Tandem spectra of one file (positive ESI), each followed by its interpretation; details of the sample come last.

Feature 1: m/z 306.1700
vs (over 70%):
306.170 [C17H24NO4+ (precursor)]
w (up to 10%):
95.049 [C6H7O+] 98.060 [C5H8NO+] 99.044 [C5H7O2+] 110.060 [C6H8NO+] 126.055 [C6H8NO2+] 130.087 [C6H12NO2+] 206.118 [C12H16NO2+] 243.134 246.113 [C14H16NO3+] 246.150 [C15H20NO2+] 247.071 260.166 262.181 [C16H24NO2+] 271.117 278.104 288.124 288.160 [C17H22NO3+] 289.119
What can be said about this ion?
Ion formula C17H24NO4+; adduct and structure open. A better scan would help confirm this. Confidence 0.92. Elutes at 121 s.

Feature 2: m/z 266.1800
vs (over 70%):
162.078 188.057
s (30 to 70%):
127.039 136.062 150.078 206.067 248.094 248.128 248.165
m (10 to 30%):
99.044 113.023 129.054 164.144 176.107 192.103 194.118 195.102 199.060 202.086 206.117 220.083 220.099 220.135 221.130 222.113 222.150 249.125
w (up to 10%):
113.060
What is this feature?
No annotation. Elutes at 122 s.

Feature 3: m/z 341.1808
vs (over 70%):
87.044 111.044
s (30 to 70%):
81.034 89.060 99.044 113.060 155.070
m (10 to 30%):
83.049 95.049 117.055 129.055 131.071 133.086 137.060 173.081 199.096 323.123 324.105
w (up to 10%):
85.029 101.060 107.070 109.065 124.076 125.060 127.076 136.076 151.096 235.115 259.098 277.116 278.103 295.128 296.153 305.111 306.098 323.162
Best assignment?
Tentative formulas, best first: C14H29O9+ 0.81. The first would be C14H28O9 as [M+H]+. If C14H29O9+: fragments: 173.081 C8H13O4+, 155.070 C8H11O3+, 151.096 C6H15O4+, 137.060 C8H9O2+, 133.086 C6H13O3+, 131.071 C6H11O3+, 129.055 C6H9O3+, 127.076 C7H11O2+, 125.060 C7H9O2+, 117.055 C5H9O3+, 113.060 C6H9O2+, 111.044 C6H7O2+, 109.065 C7H9O+, 107.070 C4H11O3+, 101.060 C5H9O2+, 99.044 C5H7O2+, 95.049 C6H7O+, 89.060 C4H9O2+, 87.044 C4H7O2+, 85.029 C4H5O2+, 83.049 C5H7O+, 81.034 C5H5O+. Elutes at 126 s.

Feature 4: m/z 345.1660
vs (over 70%):
345.167 [C15H25N2O7+ (precursor)]
s (30 to 70%):
271.129 [C12H19N2O5+]
m (10 to 30%):
197.092 [C9H13N2O3+] 211.108 [C10H15N2O3+] 212.116 [C10H16N2O3+•] 256.106 [C11H16N2O5+•]
w (up to 10%):
125.000 210.100 213.124 225.123 [C11H17N2O3+] 238.095
What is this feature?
Likely formula C15H24N2O7 ([M+H]+, ion C15H25N2O7+). Class: Carboxylic acids and derivatives. Confidence 0.88. Elutes at 126 s.

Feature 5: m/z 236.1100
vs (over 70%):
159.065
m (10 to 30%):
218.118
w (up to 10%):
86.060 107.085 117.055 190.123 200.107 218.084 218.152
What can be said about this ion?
Fragments with one fitting formula: 86.060 C4H8NO+. Elutes at 128 s.

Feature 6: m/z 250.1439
vs (over 70%):
250.144 [C14H20NO3+ (precursor)]
w (up to 10%):
89.042 100.076 [C5H10NO+] 111.044 [C6H7O2+] 126.055 [C6H8NO2+] 139.098 162.092 [C10H12NO+] 176.107 [C11H14NO+] 190.086 [C11H12NO2+] 190.123 [C12H16NO+] 204.102 [C12H14NO2+] 204.139 [C13H18NO+] 205.097 206.117 [C12H16NO2+] 214.124 [C14H16NO+] 218.119 232.097 232.133 [C14H18NO2+]
What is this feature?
Ion formula C14H20NO3+; adduct and structure open. Confidence 1.00. Elutes at 128 s.

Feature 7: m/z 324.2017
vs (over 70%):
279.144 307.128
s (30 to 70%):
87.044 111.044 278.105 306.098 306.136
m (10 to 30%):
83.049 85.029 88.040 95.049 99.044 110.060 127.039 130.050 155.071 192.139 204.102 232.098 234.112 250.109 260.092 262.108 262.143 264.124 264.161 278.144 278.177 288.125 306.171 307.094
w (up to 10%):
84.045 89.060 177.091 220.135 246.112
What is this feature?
Best ion formula, uncertain: C14H30NO7+. The call may need more than this one scan. Elutes at 131 s.

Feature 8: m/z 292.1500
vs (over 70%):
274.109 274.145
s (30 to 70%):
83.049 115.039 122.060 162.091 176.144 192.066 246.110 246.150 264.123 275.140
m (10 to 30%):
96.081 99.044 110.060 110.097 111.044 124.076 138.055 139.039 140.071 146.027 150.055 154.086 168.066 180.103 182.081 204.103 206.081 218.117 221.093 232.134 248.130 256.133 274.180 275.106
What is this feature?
Fragments with one fitting formula: 168.066 C8H10NO3+, 154.086 C8H12NO2+, 140.071 C7H10NO2+, 138.055 C7H8NO2+, 124.076 C7H10NO+, 115.039 C5H7O3+, 111.044 C6H7O2+, 110.097 C7H12N+, 110.060 C6H8NO+, 99.044 C5H7O2+, 96.081 C6H10N+, 83.049 C5H7O+. Elutes at 134 s.

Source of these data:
Source given for the study: environmental samples
Mass spectrometer: Q Exactive
Study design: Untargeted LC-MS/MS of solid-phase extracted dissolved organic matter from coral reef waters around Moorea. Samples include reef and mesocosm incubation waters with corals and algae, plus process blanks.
Setting: coral reef, Moorea
Material: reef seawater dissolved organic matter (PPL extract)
Extract: solid-phase extraction (PPL)
Data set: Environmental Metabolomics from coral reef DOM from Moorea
